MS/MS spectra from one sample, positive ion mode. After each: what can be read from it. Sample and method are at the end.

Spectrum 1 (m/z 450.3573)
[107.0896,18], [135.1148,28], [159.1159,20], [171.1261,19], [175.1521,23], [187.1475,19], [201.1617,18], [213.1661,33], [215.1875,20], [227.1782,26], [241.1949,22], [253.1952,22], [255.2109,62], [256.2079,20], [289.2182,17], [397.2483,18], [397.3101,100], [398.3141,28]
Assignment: Ion formula probably C27H48NO4+. Observed at 389 s.

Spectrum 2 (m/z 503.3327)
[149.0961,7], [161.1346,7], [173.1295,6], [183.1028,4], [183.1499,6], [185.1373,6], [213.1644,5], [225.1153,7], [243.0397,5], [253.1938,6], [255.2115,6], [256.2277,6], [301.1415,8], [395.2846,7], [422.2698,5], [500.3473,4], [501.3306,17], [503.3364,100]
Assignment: Ion formula probably C28H48NaO6+. Another ion of the same compound would help confirm this. Observed at 390 s.

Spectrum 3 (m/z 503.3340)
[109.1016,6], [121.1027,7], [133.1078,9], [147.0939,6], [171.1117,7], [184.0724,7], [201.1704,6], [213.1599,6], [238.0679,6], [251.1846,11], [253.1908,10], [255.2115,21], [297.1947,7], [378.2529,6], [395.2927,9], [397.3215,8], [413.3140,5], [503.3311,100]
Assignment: Fragments with one fitting formula: 109.1016 C8H13+. No formula scored well. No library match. Observed at 402 s.

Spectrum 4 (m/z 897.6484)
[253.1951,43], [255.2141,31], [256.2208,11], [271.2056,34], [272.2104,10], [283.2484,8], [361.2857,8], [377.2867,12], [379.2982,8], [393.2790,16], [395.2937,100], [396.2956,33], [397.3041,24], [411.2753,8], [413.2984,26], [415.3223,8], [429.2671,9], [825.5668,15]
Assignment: Ion formula probably C54H89O10+. Observed at 403 s.
Annotated peaks: 253.1951 C19H25+; 271.2056 C19H27O+; 361.2857 C27H37+; 379.2982 C27H39O+; 393.2790 C27H37O2+; 395.2937 C27H39O2+; 411.2753 C23H39O6+; 415.3223 C27H43O3+; 429.2671 C19H41O10+
Candidates for C27H44O5 [2M+H]+, with the chance of each: CC1CCC(C(C)C2CCC3C4C(O)CC5CC(O)CCC5(C)C4CC(O)C23C)OC1=O: 0.08; CC(=CCCC(C)C1CCC2C3C(O)CC4CC(O)CCC4(C)C3CC(O)C12C)C(=O)O: 0.07; not listed: 0.85

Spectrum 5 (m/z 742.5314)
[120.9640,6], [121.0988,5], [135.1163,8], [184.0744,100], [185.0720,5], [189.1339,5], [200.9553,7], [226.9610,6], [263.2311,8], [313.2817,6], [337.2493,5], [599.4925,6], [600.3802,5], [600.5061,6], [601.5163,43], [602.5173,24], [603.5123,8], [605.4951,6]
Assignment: Ion formula probably C41H77NO8P+. Likely class: Glycerophospholipids. Observed at 451 s.
Annotated peaks: 135.1163 C10H15+; 600.5061 C35H71NO4P+; 601.5163 C39H69O4+; 603.5123 C35H72O5P+

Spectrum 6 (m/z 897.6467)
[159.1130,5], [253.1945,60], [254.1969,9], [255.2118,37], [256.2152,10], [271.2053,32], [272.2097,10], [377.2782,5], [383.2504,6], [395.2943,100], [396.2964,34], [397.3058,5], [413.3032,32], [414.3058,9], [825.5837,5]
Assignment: Ion formula probably C54H89O10+. Likely class: Steroids and steroid derivatives. Observed at 456 s.
Annotated peaks: 253.1945 C19H25+; 255.2118 C19H27+; 271.2053 C19H27O+; 395.2943 C27H39O2+; 397.3058 C27H41O2+; 413.3032 C27H41O3+; 825.5837 C50H81O9+ (C4H8O lost)
Candidates for C27H44O5 [2M+H]+, with the chance of each: CC1CCC(C(C)C2CCC3C4C(O)CC5CC(O)CCC5(C)C4CC(O)C23C)OC1=O: 0.08; CC(=CCCC(C)C1CCC2C3C(O)CC4CC(O)CCC4(C)C3CC(O)C12C)C(=O)O: 0.07; not listed: 0.85

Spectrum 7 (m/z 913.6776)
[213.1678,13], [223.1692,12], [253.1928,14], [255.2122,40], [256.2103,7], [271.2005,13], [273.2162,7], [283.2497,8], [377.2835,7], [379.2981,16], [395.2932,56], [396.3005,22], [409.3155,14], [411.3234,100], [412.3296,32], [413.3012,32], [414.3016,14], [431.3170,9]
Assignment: Likely formula C25H48N2O3S ([2M+H]+, ion C50H97N4O6S2+). Another ion of the same compound would help confirm this. Observed at 461 s.
Annotated peaks: 213.1678 C13H25S+; 223.1692 C14H23O2+; 256.2103 C15H30NS+; 271.2005 C14H27N2O3+; 273.2162 C14H29N2O3+; 283.2497 C15H31N4O+

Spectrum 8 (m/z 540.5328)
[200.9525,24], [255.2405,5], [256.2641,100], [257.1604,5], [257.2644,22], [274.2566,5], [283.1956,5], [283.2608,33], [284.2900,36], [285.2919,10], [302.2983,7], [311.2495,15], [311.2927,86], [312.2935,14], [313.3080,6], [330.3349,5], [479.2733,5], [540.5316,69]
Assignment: Ion formula probably C34H70NO3+. A better scan would help confirm this. Observed at 474 s.
Annotated peaks: 256.2641 C16H34NO+; 283.2608 C18H35O2+; 311.2927 C20H39O2+; 313.3080 C20H41O2+; 330.3349 C20H44NO2+; 540.5316 precursor

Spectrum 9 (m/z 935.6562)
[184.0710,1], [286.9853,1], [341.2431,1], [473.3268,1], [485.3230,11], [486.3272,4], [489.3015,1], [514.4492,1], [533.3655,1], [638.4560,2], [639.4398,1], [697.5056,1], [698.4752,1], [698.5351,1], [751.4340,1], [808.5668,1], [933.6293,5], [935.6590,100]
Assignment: Likely formula C25H48N2O3S ([2M+Na]+, ion C50H96N4NaO6S2+). Another ion of the same compound would help confirm this. Observed at 478 s.
Annotated peaks: 184.0710 C7H10N3O3+; 935.6590 precursor

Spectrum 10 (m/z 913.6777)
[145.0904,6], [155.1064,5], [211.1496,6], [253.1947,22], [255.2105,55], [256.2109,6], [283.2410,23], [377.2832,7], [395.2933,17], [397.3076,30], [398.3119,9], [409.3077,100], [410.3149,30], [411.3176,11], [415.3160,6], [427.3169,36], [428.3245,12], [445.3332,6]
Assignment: Likely formula C25H48N2O3S ([2M+H]+, ion C50H97N4O6S2+). Another ion of the same compound would help confirm this. Observed at 480 s.
Annotated peaks: 155.1064 C9H15O2+; 253.1947 C19H25+; 255.2105 C19H27+; 283.2410 C21H31+; 410.3149 C26H40N3O+; 428.3245 C26H42N3O2+

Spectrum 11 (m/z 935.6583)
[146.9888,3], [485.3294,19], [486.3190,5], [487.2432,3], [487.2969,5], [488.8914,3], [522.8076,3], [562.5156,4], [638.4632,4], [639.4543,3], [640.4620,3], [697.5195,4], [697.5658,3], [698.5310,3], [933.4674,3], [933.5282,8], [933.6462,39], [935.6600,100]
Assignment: Ion formula probably C50H96N4NaO6S2+. Another ion of the same compound would help confirm this. Observed at 482 s.

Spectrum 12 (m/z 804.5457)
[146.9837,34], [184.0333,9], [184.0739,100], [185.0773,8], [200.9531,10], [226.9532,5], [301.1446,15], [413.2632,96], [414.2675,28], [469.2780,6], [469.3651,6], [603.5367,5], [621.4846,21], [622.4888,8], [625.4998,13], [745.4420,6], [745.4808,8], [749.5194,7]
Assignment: Probably PC 38:7, C46H78NO8P, as [M+H]+. A better scan would help confirm this. Observed at 495 s.
Annotated peaks: 146.9837 C4H4O4P+; 301.1446 C18H21O4+; 603.5367 C39H71O4+; 745.4808 C43H70O8P+ (C3H9N lost)

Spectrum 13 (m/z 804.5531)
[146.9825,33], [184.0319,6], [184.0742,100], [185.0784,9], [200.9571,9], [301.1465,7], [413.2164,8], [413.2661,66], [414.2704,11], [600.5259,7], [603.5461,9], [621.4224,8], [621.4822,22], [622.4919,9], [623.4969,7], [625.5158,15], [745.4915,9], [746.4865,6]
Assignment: Probably PC 38:7, C46H78NO8P, as [M+H]+. A better scan would help confirm this. Observed at 497 s.
Annotated peaks: 146.9825 C4H4O4P+

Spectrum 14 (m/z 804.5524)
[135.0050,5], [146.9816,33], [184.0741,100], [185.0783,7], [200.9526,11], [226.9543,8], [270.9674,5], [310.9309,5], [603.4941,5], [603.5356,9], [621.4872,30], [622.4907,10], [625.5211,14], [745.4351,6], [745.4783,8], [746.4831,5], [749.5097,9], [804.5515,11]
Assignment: Likely formula C46H78NO8P ([M+H]+, ion C46H79NO8P+). Likely class: Glycerophospholipids. Observed at 504 s.
Annotated peaks: 603.5356 C39H71O4+; 745.4783 C43H70O8P+ (C3H9N lost); 749.5097 C43H74O8P+ (C3H5N lost); 804.5515 precursor

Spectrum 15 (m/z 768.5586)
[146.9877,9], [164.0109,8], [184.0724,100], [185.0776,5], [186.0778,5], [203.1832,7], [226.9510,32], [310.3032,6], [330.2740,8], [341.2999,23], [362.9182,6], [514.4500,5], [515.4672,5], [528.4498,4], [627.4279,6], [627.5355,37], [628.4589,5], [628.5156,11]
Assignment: Ion formula probably C43H79NO8P+. Observed at 513 s.
Annotated peaks: 164.0109 C4H7NO4P+; 184.0724 C5H15NO4P+; 515.4672 C31H63O5+; 528.4498 C31H63NO3P+; 627.5355 C41H71O4+

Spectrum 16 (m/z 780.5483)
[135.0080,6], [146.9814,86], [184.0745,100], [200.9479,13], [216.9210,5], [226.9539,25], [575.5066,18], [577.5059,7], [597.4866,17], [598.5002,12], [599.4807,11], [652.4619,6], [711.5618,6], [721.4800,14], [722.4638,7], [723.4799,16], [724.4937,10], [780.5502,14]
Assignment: Likely formula C44H78NO8P ([M+H]+, ion C44H79NO8P+). Likely class: Glycerophospholipids. Observed at 534 s.
Annotated peaks: 575.5066 C37H67O4+; 721.4800 C41H70O8P+ (C3H9N lost); 724.4937 C40H71NO8P+ (C4H8 lost); 780.5502 precursor

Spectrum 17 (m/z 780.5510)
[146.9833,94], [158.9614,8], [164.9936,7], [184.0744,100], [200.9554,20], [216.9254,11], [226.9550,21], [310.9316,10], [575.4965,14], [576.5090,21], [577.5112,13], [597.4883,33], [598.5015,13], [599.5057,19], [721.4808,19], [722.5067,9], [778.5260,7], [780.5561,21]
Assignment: Probably PC 36:5, C44H78NO8P, as [M+H]+. Observed at 537 s.
Annotated peaks: 146.9833 C4H4O4P+; 164.9936 C4H6O5P+; 599.5057 C39H67O4+; 721.4808 C41H70O8P+ (C3H9N lost); 722.5067 C41H73NO7P+ (C3H6O lost); 780.5561 precursor

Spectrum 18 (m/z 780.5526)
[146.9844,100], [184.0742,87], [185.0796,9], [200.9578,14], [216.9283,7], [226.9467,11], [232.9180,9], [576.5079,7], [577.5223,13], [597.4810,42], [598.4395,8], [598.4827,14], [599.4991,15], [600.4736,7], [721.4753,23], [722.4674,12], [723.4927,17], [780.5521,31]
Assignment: Probably PC 36:5, C44H78NO8P, as [M+H]+. Observed at 539 s.
Annotated peaks: 146.9844 C4H4O4P+; 577.5223 C37H69O4+; 598.4395 C30H65NO8P+; 721.4753 C41H70O8P+ (C3H9N lost); 722.4674 C40H69NO8P+ (C4H10 lost); 723.4927 C41H72O8P+ (C3H7N lost); 780.5521 precursor

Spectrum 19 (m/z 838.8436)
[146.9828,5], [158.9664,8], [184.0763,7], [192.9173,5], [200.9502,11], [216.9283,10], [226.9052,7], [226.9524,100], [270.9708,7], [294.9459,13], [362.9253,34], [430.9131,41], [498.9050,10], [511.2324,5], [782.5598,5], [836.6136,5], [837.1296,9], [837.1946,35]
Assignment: Likely salt cluster ion: C12H8O20F6Na11+. A better scan would help confirm this. Observed at 551 s.

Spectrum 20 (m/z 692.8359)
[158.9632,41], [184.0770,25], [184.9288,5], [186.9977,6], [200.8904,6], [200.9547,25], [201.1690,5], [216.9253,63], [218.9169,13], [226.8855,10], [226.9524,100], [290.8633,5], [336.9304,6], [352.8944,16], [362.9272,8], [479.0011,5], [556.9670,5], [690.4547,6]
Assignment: Reads as inorganic or metal-containing ion. Observed at 557 s.

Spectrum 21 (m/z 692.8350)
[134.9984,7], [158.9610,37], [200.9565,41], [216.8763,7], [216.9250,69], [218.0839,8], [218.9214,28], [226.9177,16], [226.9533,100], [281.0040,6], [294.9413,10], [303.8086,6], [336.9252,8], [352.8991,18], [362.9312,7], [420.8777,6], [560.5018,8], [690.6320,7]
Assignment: Reads as inorganic or metal-containing ion. Observed at 561 s.

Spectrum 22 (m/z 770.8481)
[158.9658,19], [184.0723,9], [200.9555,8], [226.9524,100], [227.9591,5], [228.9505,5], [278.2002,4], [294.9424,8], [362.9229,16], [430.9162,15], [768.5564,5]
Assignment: Likely salt cluster ion: C11H7O18F6Na10+. Observed at 564 s.

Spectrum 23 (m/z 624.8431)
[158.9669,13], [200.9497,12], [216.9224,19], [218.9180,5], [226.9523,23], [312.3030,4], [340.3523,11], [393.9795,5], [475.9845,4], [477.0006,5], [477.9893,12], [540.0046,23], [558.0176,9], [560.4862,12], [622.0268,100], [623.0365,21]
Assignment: Reads as inorganic or metal-containing ion. A better scan would help confirm this. Observed at 564 s.

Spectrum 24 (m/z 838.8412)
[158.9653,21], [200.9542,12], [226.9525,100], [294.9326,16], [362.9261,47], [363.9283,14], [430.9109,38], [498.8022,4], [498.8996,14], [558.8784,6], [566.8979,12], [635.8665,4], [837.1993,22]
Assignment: Likely salt cluster ion: C12H8O20F6Na11+. Observed at 566 s.

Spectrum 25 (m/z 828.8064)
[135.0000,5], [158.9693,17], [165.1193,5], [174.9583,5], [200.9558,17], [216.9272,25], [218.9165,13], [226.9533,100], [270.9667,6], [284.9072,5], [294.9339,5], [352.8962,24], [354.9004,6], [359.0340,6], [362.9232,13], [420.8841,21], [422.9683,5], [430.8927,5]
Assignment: Likely salt cluster ion: C11H11O22ClNa13+. A better scan would help confirm this. Observed at 567 s.

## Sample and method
Source given for the study: animalia
Acquired on: maXis
Preparation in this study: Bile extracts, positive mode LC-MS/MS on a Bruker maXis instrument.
Method: positive mode LC-MS/MS, maXis
Material: bile
Data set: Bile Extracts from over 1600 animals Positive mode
Tags: Bile Acids, Animals, Bile Salts
